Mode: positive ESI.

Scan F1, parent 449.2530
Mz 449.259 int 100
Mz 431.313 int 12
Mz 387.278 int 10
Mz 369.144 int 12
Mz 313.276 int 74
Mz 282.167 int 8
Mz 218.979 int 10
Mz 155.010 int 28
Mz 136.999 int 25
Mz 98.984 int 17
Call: Unknown. Retention time: 5.7 min.

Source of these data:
Organism: Lecanicillium psalliotae
MS platform: Xevo TQ MS
This injection: medium: brown rice; strain: H35
Dataset: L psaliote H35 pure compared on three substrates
